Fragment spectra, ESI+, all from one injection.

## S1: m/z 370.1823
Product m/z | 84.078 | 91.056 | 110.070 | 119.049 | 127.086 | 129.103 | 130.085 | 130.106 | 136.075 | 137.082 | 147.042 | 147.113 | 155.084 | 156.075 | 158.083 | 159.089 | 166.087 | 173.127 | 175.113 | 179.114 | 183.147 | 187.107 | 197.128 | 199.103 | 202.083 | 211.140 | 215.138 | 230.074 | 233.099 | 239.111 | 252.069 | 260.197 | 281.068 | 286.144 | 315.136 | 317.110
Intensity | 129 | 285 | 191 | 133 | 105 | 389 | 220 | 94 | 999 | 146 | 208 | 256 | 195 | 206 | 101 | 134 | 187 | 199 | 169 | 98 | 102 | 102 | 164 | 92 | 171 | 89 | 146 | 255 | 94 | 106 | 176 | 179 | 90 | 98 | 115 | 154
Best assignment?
Small ions: 166.087 C9H12NO2+, 129.103 C6H13N2O+. No formula scored well. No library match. tR 151 s.

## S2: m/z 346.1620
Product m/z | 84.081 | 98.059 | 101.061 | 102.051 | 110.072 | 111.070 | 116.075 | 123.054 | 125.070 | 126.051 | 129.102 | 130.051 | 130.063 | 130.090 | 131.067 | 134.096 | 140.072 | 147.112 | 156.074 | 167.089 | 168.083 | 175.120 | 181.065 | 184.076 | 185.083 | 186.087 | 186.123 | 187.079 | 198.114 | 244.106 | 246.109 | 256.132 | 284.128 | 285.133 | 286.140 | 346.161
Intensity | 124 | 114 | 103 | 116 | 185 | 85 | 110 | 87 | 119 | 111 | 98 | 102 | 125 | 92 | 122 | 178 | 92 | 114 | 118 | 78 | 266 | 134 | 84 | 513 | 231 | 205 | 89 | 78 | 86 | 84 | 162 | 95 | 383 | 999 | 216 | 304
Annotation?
Small ions: 147.112 C6H15N2O2+, 134.096 C9H12N+, 130.051 C5H8NO3+, 84.081 C5H10N+. No formula scored well. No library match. tR 152 s.

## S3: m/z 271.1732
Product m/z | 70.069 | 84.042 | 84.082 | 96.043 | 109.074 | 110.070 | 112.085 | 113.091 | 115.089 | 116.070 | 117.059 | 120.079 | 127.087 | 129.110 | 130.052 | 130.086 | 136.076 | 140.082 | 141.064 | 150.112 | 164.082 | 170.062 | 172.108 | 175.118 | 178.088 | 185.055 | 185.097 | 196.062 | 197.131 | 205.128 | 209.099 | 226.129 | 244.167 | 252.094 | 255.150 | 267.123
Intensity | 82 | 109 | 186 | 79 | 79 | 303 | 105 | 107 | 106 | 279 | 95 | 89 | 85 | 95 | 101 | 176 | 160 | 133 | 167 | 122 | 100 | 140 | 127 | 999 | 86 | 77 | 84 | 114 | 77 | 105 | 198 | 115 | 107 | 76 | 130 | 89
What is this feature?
Best ion formula, uncertain: C12H23N4O3+. This scan alone may not settle the call. tR 153 s.

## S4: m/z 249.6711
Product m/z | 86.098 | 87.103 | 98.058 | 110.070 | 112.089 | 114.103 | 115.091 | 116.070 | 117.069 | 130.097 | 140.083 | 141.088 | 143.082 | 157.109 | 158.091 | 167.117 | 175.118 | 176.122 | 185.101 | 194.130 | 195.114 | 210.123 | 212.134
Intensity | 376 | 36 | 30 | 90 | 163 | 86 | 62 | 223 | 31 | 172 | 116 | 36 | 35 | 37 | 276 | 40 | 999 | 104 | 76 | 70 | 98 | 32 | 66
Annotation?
No formula scored well. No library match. tR 153 s.

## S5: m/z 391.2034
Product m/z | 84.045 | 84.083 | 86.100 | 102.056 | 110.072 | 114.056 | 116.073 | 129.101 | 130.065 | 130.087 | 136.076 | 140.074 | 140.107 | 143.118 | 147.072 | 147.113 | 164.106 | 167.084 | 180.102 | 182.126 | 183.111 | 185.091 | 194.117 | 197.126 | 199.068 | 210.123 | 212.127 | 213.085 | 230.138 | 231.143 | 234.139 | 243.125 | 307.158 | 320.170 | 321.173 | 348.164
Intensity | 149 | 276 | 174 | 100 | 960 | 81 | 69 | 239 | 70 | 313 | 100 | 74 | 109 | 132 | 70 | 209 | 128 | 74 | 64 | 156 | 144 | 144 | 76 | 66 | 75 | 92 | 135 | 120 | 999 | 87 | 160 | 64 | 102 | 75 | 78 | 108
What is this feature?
Ion C17H31N2O8+, likely [M+H]+ of C17H30N2O8; structure open. Class: Carboxylic acids and derivatives. This scan alone may not settle the call. (p = 0.86). tR 154 s.
Possible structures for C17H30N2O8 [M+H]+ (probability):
  CC(C)CC(NCC(=O)C(O)C(O)C(O)CO)C(=O)N1CCCC1C(=O)O (in silico): 14%
  none of these: 86%
Peaks:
  102.056 C4H8NO2+
  130.065 C9H8N+
  130.087 C6H12NO2+
  136.076 C8H10NO+
  140.107 C8H14NO+
  143.118 C7H15N2O+
  147.113 C6H15N2O2+
  164.106 C10H14NO+
  180.102 C10H14NO2+
  212.127 C11H18NO3+ loss of C6H13NO5
  230.138 C11H20NO4+ loss of C6H11NO4
  320.170 C14H26NO7+ loss of C3H5NO
  348.164 C15H26NO8+ loss of C2H5N

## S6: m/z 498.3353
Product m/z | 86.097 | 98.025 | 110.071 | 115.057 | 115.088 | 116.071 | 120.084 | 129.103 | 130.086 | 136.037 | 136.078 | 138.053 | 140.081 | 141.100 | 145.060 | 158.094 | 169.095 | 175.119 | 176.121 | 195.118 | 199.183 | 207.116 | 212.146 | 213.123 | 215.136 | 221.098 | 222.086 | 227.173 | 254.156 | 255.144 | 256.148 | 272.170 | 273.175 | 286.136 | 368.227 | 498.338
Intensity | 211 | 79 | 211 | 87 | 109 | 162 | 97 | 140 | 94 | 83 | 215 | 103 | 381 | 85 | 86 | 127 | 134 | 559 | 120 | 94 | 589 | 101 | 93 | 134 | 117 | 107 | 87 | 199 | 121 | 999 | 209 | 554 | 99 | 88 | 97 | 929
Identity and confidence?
Ion C23H44N7O5+, likely [M+H]+ of C23H43N7O5; structure open. Class: Polypeptides. (p = 0.85). tR 154 s.
Possible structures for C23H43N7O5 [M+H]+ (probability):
  CCC(C)C(N)C(=O)NC(C(=O)N1CCCC1C(=O)NC(CCCNC(=N)N)C(=O)O)C(C)CC (in silico): 5%
  CCC(C)C(NC(=O)C(N)CC(C)C)C(=O)N1CCCC1C(=O)NC(CCCNC(=N)N)C(=O)O (in silico): 3%
  CCC(C)C(N)C(=O)NC(CC(C)C)C(=O)N1CCCC1C(=O)NC(CCCNC(=N)N)C(=O)O (in silico): 3%
  none of these: 89%
Peaks:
  86.097 C5H12N+
  110.071 C5H8N3+
  116.071 C5H10NO2+
  129.103 C6H13N2O+
  130.086 C6H12NO2+
  140.081 C6H10N3O+
  169.095 C6H11N5O+•
  175.119 C6H15N4O2+
  213.123 C10H17N2O3+
  498.338 C23H44N7O5+ precursor

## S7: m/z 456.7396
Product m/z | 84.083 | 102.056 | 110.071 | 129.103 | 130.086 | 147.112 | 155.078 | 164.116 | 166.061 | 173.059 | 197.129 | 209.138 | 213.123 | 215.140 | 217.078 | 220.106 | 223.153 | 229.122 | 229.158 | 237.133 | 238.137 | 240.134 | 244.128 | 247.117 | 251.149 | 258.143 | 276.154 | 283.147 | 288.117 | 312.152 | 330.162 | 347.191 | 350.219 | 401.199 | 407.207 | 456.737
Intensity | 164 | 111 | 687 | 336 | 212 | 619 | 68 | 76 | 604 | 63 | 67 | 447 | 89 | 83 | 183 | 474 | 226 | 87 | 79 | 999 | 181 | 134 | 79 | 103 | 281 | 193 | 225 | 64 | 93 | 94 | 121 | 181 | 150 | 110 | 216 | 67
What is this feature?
Small ions: 147.112 C6H15N2O2+, 129.103 C6H13N2O+, 102.056 C4H8NO2+. No formula scored well. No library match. tR 156 s.

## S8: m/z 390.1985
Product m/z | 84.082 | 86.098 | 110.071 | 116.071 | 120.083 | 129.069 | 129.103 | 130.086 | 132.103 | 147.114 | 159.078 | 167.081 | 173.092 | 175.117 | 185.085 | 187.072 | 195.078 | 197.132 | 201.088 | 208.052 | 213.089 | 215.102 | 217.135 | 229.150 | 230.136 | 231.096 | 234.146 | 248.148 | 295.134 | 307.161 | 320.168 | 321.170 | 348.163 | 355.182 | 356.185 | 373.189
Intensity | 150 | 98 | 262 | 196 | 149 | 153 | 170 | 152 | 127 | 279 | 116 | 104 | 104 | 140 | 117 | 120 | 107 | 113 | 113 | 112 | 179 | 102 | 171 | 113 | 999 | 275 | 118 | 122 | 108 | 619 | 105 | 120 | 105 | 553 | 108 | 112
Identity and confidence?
Best ion formula, uncertain: C20H28N3O5+. This ion alone may not settle the call. tR 157 s.

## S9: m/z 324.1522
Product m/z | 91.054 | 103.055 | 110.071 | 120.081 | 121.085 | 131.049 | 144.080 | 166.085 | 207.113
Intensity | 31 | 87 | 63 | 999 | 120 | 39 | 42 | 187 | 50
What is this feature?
Ion C15H22N3O5+, likely [M+H]+ of C15H21N3O5; structure open. (p = 0.92). tR 158 s.
Possible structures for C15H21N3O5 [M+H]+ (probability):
  Ala-Ser-Phe, CC(N)C(=O)NC(CO)C(=O)NC(Cc1ccccc1)C(=O)O: 30%
  Ser-Ala-Phe, CC(NC(=O)C(N)CO)C(=O)NC(Cc1ccccc1)C(=O)O: 5%
  none of these: 65%
Peaks:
  103.055 C8H7+
  110.071 C5H8N3+
  120.081 C8H10N+
  144.080 C10H10N+ loss of C5H12N2O5
  207.113 C11H15N2O2+ loss of C4H7NO3

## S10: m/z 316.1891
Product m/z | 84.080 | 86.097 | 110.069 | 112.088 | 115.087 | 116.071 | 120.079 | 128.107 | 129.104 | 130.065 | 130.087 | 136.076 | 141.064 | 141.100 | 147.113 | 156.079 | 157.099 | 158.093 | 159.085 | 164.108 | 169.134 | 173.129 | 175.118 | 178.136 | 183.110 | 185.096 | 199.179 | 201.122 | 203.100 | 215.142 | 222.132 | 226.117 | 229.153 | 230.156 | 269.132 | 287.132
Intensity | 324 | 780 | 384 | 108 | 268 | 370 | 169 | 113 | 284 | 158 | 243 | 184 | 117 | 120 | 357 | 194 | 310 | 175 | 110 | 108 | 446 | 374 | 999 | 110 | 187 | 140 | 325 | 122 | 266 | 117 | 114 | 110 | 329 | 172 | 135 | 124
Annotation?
Best ion formula, uncertain: C19H26NO3+. The call may need more than this one scan. Some main peaks are unassigned, so the spectrum may be mixed. tR 158 s.

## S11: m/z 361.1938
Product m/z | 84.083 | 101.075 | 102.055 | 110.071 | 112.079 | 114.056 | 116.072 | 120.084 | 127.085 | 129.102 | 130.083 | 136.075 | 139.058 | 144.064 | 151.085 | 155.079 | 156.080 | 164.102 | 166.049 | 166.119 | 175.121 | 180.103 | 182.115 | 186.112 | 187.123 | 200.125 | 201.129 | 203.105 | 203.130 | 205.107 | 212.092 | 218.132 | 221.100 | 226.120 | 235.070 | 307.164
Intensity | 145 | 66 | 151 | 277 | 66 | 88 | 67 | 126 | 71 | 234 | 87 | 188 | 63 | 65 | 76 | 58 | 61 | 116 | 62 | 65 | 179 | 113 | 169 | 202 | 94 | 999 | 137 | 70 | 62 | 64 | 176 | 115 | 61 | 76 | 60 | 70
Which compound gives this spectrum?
Best ion formula, uncertain: C16H29N2O7+. This scan alone may not settle the call. tR 158 s.

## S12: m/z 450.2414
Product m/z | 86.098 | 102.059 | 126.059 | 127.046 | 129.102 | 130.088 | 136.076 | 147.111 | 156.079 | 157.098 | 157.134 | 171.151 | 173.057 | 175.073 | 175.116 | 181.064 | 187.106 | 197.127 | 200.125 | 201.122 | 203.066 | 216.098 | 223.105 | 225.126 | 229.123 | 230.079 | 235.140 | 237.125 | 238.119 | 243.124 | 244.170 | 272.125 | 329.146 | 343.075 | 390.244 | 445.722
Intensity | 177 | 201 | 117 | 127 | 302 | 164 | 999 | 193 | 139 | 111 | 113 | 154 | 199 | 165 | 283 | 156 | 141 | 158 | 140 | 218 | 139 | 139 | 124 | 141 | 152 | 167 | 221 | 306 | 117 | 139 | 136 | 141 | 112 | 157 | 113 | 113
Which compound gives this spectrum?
Small ions: 157.134 C8H17N2O+, 129.102 C6H13N2O+. No formula scored well. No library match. tR 159 s.

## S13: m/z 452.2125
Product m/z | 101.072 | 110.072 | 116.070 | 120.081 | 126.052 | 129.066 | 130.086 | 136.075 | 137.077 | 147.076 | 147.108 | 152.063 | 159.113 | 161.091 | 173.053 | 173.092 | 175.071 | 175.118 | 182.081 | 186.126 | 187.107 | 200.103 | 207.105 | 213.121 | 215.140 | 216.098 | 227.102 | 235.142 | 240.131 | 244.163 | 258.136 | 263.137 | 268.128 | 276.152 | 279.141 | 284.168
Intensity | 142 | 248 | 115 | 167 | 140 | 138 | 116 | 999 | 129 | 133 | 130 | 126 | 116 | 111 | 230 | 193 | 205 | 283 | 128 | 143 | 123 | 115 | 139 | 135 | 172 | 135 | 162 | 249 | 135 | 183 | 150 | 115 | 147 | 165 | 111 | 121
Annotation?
Small ions: 173.092 C7H13N2O3+, 159.113 C7H15N2O2+, 147.076 C5H11N2O3+, 129.066 C5H9N2O2+, 120.081 C8H10N+, 116.070 C5H10NO2+, 101.072 C4H9N2O+. Often a marker: 120.081 (phenylalanine immonium); isomers are possible. No formula scored well. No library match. tR 159 s.

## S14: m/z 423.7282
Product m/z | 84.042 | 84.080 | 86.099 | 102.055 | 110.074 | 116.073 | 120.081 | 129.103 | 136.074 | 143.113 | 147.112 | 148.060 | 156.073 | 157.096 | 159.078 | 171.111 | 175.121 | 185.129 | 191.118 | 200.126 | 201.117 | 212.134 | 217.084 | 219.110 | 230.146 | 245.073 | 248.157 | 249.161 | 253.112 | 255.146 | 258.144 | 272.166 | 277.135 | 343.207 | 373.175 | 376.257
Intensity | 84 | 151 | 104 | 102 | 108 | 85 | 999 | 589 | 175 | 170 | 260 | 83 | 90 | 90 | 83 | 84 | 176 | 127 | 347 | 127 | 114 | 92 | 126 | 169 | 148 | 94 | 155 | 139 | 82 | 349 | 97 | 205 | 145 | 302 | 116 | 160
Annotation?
Small ions: 147.112 C6H15N2O2+, 129.103 C6H13N2O+, 120.081 C8H10N+, 102.055 C4H8NO2+, 84.080 C5H10N+. Often a marker: 120.081 (phenylalanine immonium), 84.080 (lysine or pipecolate immonium); isomers are possible. No formula scored well. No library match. tR 160 s.

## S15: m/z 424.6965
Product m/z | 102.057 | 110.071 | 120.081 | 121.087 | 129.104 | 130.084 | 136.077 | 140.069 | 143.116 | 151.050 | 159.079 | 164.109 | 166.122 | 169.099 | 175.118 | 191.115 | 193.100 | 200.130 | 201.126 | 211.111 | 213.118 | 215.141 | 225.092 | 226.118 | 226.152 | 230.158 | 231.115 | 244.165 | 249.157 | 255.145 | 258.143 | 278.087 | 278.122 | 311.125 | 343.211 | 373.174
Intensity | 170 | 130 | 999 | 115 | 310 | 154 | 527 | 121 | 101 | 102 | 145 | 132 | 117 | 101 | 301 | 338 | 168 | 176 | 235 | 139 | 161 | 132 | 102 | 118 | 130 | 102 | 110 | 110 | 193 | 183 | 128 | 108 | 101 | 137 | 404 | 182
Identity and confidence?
Small ions: 120.081 C8H10N+, 110.071 C5H8N3+. Often a marker: 120.081 (phenylalanine immonium); isomers are possible. No formula scored well. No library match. tR 161 s.

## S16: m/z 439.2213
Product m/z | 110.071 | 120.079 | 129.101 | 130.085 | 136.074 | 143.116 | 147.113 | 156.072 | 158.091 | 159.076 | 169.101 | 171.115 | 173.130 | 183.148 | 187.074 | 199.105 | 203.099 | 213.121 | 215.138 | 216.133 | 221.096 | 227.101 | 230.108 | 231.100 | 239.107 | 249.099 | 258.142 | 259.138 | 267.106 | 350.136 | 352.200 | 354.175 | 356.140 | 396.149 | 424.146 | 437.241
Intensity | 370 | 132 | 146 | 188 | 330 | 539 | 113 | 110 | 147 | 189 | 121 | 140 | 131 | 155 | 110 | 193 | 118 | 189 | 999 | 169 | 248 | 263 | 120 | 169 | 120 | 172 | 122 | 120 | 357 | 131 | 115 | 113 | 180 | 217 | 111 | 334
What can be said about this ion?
Small ions: 169.101 C13H13+, 159.076 C6H11N2O3+, 147.113 C6H15N2O2+, 110.071 C5H8N3+. Often a marker: 110.071 (histidine immonium); isomers are possible. No formula scored well. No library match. tR 163 s.

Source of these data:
Source: Mus musculus
MS platform: maXis 4G
Extract: methanol-water (7:3)
Treatment: vehicle
Material: caecum
Study: Bile acids gavage experiment
Accession: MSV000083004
